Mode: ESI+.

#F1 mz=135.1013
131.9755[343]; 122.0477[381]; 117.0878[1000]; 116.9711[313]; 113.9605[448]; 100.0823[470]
Composition C6H15O3+; not identified further. A better scan would help confirm this. RT = 49 s

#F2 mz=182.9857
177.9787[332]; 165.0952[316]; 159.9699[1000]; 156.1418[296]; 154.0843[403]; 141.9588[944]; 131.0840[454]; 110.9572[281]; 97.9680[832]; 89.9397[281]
Likely inorganic or metal-containing ion. A better scan would help confirm this. Estimated probability 0.78. RT = 50 s

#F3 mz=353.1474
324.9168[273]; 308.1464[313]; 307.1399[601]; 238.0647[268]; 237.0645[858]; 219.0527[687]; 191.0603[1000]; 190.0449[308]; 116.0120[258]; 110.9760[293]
Tentative composition C20H21N2O4+. A better scan would help confirm this. Estimated probability 0.68. RT = 50 s.
Peaks:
- m/z 237.0645 C14H9N2O2+
- m/z 191.0603 C13H7N2+

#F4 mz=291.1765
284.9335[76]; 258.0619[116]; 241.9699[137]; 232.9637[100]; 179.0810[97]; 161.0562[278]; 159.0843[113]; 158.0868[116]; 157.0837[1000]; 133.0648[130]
Tentative composition C12H28NaO6+. Another ion of the same compound would help confirm this. Estimated probability 0.86. RT = 50 s.
Peaks:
- m/z 157.0837 C6H14NaO3+

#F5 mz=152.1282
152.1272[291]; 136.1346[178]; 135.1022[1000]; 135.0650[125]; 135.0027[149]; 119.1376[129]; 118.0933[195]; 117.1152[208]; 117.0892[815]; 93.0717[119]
Composition C6H18NO3+; not identified further. A better scan would help confirm this. RT = 51 s

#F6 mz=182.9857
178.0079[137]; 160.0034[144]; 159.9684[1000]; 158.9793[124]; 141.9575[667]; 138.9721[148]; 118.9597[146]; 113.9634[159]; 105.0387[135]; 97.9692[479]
Likely inorganic or metal-containing ion. A better scan would help confirm this. Estimated probability 0.78. RT = 52 s

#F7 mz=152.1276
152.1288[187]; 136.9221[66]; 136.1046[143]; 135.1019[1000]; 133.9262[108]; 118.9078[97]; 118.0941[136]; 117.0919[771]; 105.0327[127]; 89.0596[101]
Likely formula C6H14O3 ([M+NH4]+, ion C6H18NO3+). Estimated probability 0.79. RT = 56 s.
Ranked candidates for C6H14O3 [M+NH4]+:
- 1,1'-oxydi-2-propanol, CC(O)COCC(C)O (17%)
- poly(propylene glycol) macromolecule, CC(O)COC(C)CO (12%)
- 3-(3-hydroxypropoxy)propan-1-ol, OCCCOCCCO (7%)
- not listed (64%)
Peaks:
- m/z 152.1288 C6H18NO3+ precursor
- m/z 135.1019 C6H15O3+
- m/z 117.0919 C6H13O2+
- m/z 89.0596 C4H9O2+

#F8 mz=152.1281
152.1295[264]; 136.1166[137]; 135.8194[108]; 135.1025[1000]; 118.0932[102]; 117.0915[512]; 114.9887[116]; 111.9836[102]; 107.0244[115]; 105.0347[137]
Likely formula C6H14O3 ([M+NH4]+, ion C6H18NO3+). A better scan would help confirm this. Estimated probability 0.76. RT = 56 s.
Ranked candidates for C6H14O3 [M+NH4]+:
- 1,1'-oxydi-2-propanol, CC(O)COCC(C)O (12%)
- poly(propylene glycol) macromolecule, CC(O)COC(C)CO (9%)
- 3-(3-hydroxypropoxy)propan-1-ol, OCCCOCCCO (5%)
- not listed (74%)
Peaks:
- m/z 152.1295 C6H18NO3+ precursor
- m/z 135.1025 C6H15O3+
- m/z 117.0915 C6H13O2+

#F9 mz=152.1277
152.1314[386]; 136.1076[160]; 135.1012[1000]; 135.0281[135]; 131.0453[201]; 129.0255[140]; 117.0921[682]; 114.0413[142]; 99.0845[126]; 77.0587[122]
Likely formula C6H14O3 ([M+NH4]+, ion C6H18NO3+). Estimated probability 0.77. RT = 58 s.
Ranked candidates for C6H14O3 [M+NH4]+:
- 1,1'-oxydi-2-propanol, CC(O)COCC(C)O (17%)
- poly(propylene glycol) macromolecule, CC(O)COC(C)CO (12%)
- 3-(3-hydroxypropoxy)propan-1-ol, OCCCOCCCO (7%)
- not listed (64%)
Peaks:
- m/z 135.1012 C6H15O3+
- m/z 117.0921 C6H13O2+
- m/z 77.0587 C3H9O2+

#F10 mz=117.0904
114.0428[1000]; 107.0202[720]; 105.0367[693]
Tentative composition C6H13O2+. Much of the strong signal is not assigned to this ion. RT = 59 s

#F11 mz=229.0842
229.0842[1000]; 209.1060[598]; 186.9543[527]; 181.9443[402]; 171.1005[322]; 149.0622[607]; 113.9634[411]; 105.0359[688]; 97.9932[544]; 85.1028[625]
Composition C14H13O3+; not identified further. A better scan would help confirm this. Much of the strong signal is not assigned to this ion. RT = 59 s

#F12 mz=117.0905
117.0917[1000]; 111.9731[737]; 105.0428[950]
Tentative composition C6H13O2+. A better scan would help confirm this. Much of the strong signal is not assigned to this ion. RT = 60 s

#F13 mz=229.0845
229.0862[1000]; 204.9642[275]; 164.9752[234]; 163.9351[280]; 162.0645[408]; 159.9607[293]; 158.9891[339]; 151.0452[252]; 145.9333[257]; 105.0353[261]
Tentative composition C14H13O3+. A better scan would help confirm this. Much of the strong signal is not assigned to this ion. RT = 61 s

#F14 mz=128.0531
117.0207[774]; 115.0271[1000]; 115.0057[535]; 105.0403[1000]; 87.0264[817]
Tentative composition C6H10NS+. Much of the strong signal is not assigned to this ion. RT = 61 s

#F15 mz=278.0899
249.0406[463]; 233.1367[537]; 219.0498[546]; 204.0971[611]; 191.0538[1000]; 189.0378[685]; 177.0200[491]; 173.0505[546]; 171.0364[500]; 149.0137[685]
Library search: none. Formula candidates: C9H17N3O5P+, score 0.12. RT = 67 s

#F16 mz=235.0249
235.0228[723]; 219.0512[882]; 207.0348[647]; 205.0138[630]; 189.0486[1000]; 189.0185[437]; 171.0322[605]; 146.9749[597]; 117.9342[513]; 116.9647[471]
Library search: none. No formula scored well. Neutral losses: CH2O to 205.0138, CH2O2 to 189.0185. RT = 71 s

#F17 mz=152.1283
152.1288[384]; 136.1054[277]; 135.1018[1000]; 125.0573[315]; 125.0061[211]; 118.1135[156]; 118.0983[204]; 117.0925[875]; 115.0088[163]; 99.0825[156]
Composition C6H18NO3+; not identified further. A better scan would help confirm this. RT = 72 s

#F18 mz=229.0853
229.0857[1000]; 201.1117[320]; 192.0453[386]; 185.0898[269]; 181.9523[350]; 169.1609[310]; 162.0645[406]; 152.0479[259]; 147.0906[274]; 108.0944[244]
Composition C14H13O3+; not identified further. A better scan would help confirm this. Much of the strong signal is not assigned to this ion. RT = 77 s

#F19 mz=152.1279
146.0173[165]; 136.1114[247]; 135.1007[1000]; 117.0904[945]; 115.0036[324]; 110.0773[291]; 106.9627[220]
Likely formula C6H14O3 ([M+NH4]+, ion C6H18NO3+). A better scan would help confirm this. Estimated probability 0.91. RT = 78 s.
Ranked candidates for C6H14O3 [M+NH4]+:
- 1,1'-oxydi-2-propanol, CC(O)COCC(C)O (12%)
- 2-(2-Ethoxyethoxy)ethanol, CCOCCOCCO (9%)
- not listed (79%)
Peaks:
- m/z 135.1007 C6H15O3+
- m/z 117.0904 C6H13O2+

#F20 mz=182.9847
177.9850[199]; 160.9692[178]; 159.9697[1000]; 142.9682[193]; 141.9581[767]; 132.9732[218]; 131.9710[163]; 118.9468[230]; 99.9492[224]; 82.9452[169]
Likely inorganic or metal-containing ion. A better scan would help confirm this. Estimated probability 0.76. RT = 94 s

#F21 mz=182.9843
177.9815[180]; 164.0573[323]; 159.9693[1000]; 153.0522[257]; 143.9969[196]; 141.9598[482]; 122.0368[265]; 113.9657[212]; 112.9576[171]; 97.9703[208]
Likely inorganic or metal-containing ion. A better scan would help confirm this. Estimated probability 0.75. RT = 100 s

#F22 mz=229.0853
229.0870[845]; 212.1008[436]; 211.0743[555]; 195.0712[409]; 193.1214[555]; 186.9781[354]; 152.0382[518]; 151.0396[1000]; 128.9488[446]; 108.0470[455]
Tentative composition C14H13O3+. Much of the strong signal is not assigned to this ion. RT = 101 s

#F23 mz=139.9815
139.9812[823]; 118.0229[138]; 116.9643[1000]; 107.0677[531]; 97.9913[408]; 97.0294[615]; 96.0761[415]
Likely inorganic or metal-containing ion. A better scan would help confirm this. Estimated probability 0.77. RT = 103 s

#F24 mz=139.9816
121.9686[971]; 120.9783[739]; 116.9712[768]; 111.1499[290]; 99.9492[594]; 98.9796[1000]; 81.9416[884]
Likely inorganic or metal-containing ion. A better scan would help confirm this. Estimated probability 0.69. RT = 118 s

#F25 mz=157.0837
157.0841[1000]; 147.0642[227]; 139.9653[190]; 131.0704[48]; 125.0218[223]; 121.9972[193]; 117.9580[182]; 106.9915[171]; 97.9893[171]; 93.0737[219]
Tentative composition C6H14NaO3+. Another ion of the same compound would help confirm this. Much of the strong signal is not assigned to this ion. RT = 121 s

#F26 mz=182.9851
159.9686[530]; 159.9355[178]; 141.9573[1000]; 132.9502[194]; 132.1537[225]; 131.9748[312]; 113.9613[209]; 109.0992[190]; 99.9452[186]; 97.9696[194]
Likely inorganic or metal-containing ion. Estimated probability 0.80. RT = 122 s

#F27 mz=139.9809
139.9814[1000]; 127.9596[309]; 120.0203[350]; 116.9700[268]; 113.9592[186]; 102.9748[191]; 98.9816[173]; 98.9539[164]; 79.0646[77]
Likely inorganic or metal-containing ion. A better scan would help confirm this. Estimated probability 0.76. RT = 123 s

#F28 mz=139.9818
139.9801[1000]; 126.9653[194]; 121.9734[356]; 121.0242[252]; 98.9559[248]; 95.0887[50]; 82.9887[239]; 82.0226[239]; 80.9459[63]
Likely inorganic or metal-containing ion. A better scan would help confirm this. Estimated probability 0.73. RT = 127 s

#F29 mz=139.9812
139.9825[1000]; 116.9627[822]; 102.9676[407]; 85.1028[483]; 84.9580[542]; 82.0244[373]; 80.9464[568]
Likely inorganic or metal-containing ion. A better scan would help confirm this. Estimated probability 0.73. RT = 128 s

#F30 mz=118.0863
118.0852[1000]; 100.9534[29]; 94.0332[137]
Tentative composition C5H12NO2+. A better scan would help confirm this. RT = 139 s

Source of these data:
Species named by the depositors: Homo sapiens
MS platform: maXis
Method: UPLC-Q-TOF maXis positive mode
Material: personal beauty product
Title: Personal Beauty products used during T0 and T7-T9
